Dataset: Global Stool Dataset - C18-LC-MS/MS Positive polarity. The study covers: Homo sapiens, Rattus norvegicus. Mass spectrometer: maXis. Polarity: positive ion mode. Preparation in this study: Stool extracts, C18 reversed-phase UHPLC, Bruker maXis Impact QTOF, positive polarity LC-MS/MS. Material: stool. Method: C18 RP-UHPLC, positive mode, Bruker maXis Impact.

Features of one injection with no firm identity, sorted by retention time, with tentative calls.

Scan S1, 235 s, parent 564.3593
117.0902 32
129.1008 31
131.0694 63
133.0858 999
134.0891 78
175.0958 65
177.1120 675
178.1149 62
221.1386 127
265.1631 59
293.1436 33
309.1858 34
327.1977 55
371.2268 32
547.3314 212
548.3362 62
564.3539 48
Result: Likely dodecaethylene glycol, OCCOCCOCCOCCOCCOCCOCCOCCOCCOCCOCCOCCO (C24H50O13, [M+NH4]+). Class: Organooxygen compounds.
Possible structures for C24H50O13 [M+NH4]+ (probability): dodecaethylene glycol, OCCOCCOCCOCCOCCOCCOCCOCCOCCOCCOCCOCCO, p=0.87 | none of these, p=0.13
Peak assignments: 564.3539 C24H54NO13+ precursor | 547.3314 C24H51O13+ | 265.1631 C12H25O6+ (piece *CCOCCOCCOCCOCCOCCO) | 221.1386 C10H21O5+ (piece *CCOCCOCCOCCOCCO) | 177.1120 C8H17O4+ (piece *CCOCCOCCOCCO) | 175.0958 C8H15O4+ | 133.0858 C6H13O3+ (piece *CCOCCOCCO) | 131.0694 C6H11O3+

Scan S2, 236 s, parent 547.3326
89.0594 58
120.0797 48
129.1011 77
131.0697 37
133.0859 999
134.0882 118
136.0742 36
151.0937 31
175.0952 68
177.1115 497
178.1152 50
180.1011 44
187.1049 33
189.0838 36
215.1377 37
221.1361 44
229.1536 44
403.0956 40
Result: Likely dodecaethylene glycol, OCCOCCOCCOCCOCCOCCOCCOCCOCCOCCOCCOCCO (C24H50O13, [M+H]+). Class: Organooxygen compounds.
Possible structures for C24H50O13 [M+H]+ (probability): dodecaethylene glycol, OCCOCCOCCOCCOCCOCCOCCOCCOCCOCCOCCOCCO, p=0.82 | OCCOCCOCCOCCOCCOCCCCOCCOCCOCCOCCOCCOO, p=0.05 | none of these, p=0.13
Peak assignments: 177.1115 C8H17O4+ (piece *CCOCCOCCOCCO) | 175.0952 C8H15O4+ | 133.0859 C6H13O3+ (piece *CCOCCOCCO) | 89.0594 C4H9O2+ (piece *CCOCCO)

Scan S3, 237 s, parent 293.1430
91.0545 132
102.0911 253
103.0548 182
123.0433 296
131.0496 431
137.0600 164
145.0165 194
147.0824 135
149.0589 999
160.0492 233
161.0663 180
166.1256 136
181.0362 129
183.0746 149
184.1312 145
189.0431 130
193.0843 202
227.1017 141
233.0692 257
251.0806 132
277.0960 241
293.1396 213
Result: Low-mass fragments fit 103.0548 C8H7+, 91.0545 C7H7+.

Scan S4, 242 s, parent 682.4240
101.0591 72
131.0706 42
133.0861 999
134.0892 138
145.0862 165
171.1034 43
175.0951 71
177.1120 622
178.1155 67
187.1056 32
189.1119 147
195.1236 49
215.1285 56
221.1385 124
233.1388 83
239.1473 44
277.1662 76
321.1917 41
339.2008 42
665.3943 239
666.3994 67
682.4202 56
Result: Ion C29H64NO16+, likely [M+NH4]+ of C29H60O16; structure open.
Possible structures for C29H60O16 [M+NH4]+ (probability): OCCOCCOCCOCCOCCOCCOCCOCC(O)COCCOCCOCCOCCOCCOCCO (in silico), p=0.12 | COC(O)COCCOCCOCCOCCOCCOCCOCCOCCOCCOCCOCCOCCOCCO, p=0.05 | OCCOCCOCCOCCOCCOCCOCC(O)CC(O)COCCOCCOCCOCCOCCOCCO (in silico), p=0.04 | none of these, p=0.79
Peak assignments: 682.4202 C29H64NO16+ precursor | 665.3943 C29H61O16+ | 339.2008 C15H31O8+ | 321.1917 C15H29O7+ | 239.1473 C10H23O6+ | 233.1388 C11H21O5+ | 221.1385 C10H21O5+ | 215.1285 C11H19O4+ | 195.1236 C8H19O5+ | 189.1119 C9H17O4+ | 177.1120 C8H17O4+ | 145.0862 C7H13O3+ | 133.0861 C6H13O3+ | 131.0706 C6H11O3+ | 101.0591 C5H9O2+

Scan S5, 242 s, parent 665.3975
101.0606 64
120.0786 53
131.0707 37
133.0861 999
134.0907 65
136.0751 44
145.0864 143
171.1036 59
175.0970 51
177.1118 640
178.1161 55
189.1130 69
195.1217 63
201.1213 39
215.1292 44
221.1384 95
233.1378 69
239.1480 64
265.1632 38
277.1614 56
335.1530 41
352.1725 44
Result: Ion formula probably C29H61O16+.
Peak assignments: 239.1480 C10H23O6+ | 233.1378 C11H21O5+ | 221.1384 C10H21O5+ | 195.1217 C8H19O5+ | 189.1130 C9H17O4+ | 177.1118 C8H17O4+ | 175.0970 C8H15O4+ | 145.0864 C7H13O3+ | 133.0861 C6H13O3+ | 101.0606 C5H9O2+

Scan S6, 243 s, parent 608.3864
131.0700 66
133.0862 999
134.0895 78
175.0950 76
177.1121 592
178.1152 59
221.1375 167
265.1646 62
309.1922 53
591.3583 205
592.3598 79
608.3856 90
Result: Likely HO-PEG13-OH, OCCOCCOCCOCCOCCOCCOCCOCCOCCOCCOCCOCCOCCO (C26H54O14, [M+NH4]+). Class: Organooxygen compounds.
Possible structures for C26H54O14 [M+NH4]+ (probability): HO-PEG13-OH, OCCOCCOCCOCCOCCOCCOCCOCCOCCOCCOCCOCCOCCO, p=0.74 | none of these, p=0.26
Peak assignments: 608.3856 C26H58NO14+ precursor | 591.3583 C26H55O14+ | 265.1646 C12H25O6+ (piece *CCOCCOCCOCCOCCOCCO) | 221.1375 C10H21O5+ (piece *CCOCCOCCOCCOCCO) | 177.1121 C8H17O4+ (piece *CCOCCOCCOCCO) | 133.0862 C6H13O3+ (piece *CCOCCOCCO) | 131.0700 C6H11O3+

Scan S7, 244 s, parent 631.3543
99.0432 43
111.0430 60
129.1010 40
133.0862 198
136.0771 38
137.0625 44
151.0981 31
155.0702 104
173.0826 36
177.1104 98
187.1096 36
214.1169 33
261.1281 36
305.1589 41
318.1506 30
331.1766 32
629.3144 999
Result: Ion formula probably C28H55O15+. This scan alone may not settle the call. Some main peaks are unassigned, so the spectrum may be mixed.

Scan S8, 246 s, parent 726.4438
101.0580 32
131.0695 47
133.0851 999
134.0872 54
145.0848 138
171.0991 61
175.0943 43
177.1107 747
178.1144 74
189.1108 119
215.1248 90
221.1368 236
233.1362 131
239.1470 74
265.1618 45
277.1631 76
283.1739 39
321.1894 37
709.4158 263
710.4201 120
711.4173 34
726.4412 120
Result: Ion C31H68NO17+, likely [M+NH4]+ of C31H64O17; structure open.
Possible structures for C31H64O17 [M+NH4]+ (probability): OCCOCCOCCOCCOCCOCCOCCOCC(O)COCCOCCOCCOCCOCCOCCOCCO (in silico), p=0.10 | none of these, p=0.90
Peak assignments: 726.4412 C31H68NO17+ precursor | 277.1631 C13H25O6+ | 221.1368 C10H21O5+ | 189.1108 C9H17O4+ | 177.1107 C8H17O4+ | 145.0848 C7H13O3+ | 133.0851 C6H13O3+ | 131.0695 C6H11O3+

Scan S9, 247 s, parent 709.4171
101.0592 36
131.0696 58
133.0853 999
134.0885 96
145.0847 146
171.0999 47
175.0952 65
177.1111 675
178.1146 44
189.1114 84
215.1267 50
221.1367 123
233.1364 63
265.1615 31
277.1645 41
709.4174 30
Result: Ion formula probably C31H65O17+.
Peak assignments: 709.4174 C31H65O17+ precursor | 277.1645 C13H25O6+ | 221.1367 C10H21O5+ | 215.1267 C11H19O4+ | 189.1114 C9H17O4+ | 177.1111 C8H17O4+ | 175.0952 C8H15O4+ | 145.0847 C7H13O3+ | 133.0853 C6H13O3+ | 131.0696 C6H11O3+

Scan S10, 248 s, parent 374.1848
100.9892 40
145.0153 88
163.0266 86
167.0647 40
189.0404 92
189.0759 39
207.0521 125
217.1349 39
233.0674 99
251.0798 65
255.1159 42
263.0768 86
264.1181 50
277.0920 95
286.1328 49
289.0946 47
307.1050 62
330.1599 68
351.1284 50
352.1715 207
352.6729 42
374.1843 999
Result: Ion formula probably C20H25FN3O3+. This scan alone may not settle the call.

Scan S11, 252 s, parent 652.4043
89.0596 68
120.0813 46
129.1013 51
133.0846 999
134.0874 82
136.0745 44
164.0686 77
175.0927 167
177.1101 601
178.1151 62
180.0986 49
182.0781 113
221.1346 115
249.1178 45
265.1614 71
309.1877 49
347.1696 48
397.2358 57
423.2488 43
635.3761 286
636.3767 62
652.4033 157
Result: Ion formula probably C35H58NO10+. This spectrum alone may not be enough to confirm it.

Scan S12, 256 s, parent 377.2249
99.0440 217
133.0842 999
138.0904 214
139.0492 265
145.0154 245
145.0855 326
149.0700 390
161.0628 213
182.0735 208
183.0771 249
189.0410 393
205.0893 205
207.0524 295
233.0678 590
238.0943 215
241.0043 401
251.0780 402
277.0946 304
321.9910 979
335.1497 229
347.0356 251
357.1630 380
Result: Low-mass fragments fit 139.0492 C6H7N2O2+.

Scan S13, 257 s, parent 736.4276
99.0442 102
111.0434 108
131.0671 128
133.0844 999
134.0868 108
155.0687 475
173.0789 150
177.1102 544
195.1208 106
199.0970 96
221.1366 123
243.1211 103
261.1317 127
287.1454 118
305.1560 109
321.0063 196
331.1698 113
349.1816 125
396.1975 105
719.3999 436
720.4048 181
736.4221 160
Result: Ion formula probably C32H66NO17+. This scan alone may not settle the call. Some main peaks are unassigned, so the spectrum may be mixed.

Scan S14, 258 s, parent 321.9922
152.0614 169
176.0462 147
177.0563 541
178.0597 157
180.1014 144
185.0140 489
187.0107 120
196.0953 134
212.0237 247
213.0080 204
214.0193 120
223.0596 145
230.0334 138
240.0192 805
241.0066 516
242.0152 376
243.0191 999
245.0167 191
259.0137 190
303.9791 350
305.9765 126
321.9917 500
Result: Ion C14H9ClNO4S+, likely [M+H]+ of C14H8ClNO4S; structure open.

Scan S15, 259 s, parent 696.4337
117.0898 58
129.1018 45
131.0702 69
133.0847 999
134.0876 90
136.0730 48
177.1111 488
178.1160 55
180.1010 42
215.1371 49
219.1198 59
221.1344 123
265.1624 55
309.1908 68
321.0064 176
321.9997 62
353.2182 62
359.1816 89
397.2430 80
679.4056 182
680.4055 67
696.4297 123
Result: [M+NH4]+ of C30H62O16; best candidate, uncertain: HO-PEG15-OH, OCCOCCOCCOCCOCCOCCOCCOCCOCCOCCOCCOCCOCCOCCOCCO. Class: Organooxygen compounds.
Possible structures for C30H62O16 [M+NH4]+ (probability): HO-PEG15-OH, OCCOCCOCCOCCOCCOCCOCCOCCOCCOCCOCCOCCOCCOCCOCCO, p=0.67 | none of these, p=0.33
Peak assignments: 696.4297 C30H66NO16+ precursor | 680.4055 C29H62NO16+ | 679.4056 C30H63O16+ | 353.2182 C16H33O8+ | 309.1908 C14H29O7+ | 180.1010 C10H14NO2+ | 177.1111 C8H17O4+ | 133.0847 C6H13O3+ | 131.0702 C6H11O3+

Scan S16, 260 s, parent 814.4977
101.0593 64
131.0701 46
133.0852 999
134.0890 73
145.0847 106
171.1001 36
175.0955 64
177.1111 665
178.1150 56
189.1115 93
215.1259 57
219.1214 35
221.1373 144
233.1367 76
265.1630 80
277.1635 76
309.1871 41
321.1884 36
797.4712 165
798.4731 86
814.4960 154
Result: Ion formula probably C35H76NO19+.
Peak assignments: 814.4960 C35H76NO19+ precursor | 798.4731 C34H72NO19+ | 797.4712 C35H73O19+ | 277.1635 C13H25O6+ | 265.1630 C12H25O6+ | 233.1367 C11H21O5+ | 221.1373 C10H21O5+ | 189.1115 C9H17O4+ | 177.1111 C8H17O4+ | 175.0955 C8H15O4+ | 145.0847 C7H13O3+ | 133.0852 C6H13O3+ | 131.0701 C6H11O3+ | 101.0593 C5H9O2+

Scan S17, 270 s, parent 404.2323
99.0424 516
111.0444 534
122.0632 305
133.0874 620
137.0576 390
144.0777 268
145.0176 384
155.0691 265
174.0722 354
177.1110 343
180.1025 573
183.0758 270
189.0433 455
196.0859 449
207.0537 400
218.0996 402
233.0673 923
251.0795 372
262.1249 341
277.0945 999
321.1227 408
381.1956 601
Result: Low-mass fragments fit 111.0444 C6H7O2+.

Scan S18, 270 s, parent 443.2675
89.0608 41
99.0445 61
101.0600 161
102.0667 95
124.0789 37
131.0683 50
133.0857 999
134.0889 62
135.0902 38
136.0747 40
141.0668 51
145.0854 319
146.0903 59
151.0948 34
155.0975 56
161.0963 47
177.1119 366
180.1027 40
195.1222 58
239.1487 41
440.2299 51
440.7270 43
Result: Low-mass fragments fit 101.0600 C5H9O2+, 99.0445 C5H7O2+.

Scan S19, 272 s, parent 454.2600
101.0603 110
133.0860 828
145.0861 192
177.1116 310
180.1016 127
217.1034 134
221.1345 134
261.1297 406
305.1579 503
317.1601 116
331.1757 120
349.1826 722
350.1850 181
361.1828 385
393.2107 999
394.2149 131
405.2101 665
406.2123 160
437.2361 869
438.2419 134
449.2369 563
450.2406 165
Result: Ion formula probably C24H37FNO6+. This scan alone may not settle the call.
Peak assignments: 361.1828 C21H26FO4+ | 331.1757 C19H25NO4+• | 317.1601 C18H23NO4+• | 305.1579 C21H20FN+• | 261.1297 C16H18FO2+ | 221.1345 C14H18FO+ | 217.1034 C14H14FO+ | 145.0861 C7H13O3+ | 101.0603 C5H9O2+

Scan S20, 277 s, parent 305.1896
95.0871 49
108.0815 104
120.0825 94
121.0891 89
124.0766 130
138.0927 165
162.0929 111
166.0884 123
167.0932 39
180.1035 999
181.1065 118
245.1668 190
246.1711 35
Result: Mass differences fit C2H4O2 to 245.1668.

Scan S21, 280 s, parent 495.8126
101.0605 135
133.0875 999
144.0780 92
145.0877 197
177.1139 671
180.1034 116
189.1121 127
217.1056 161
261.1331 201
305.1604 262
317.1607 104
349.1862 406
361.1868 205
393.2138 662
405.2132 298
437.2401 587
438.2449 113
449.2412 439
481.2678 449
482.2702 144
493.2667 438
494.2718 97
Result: Low-mass fragments fit 101.0605 C5H9O2+.

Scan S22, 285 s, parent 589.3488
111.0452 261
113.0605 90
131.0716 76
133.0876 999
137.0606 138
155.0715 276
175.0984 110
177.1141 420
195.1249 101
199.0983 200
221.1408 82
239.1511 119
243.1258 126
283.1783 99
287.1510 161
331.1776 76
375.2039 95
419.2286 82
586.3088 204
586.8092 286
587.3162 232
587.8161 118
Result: Low-mass fragments fit 137.0606 C8H9O2+, 113.0605 C6H9O2+.
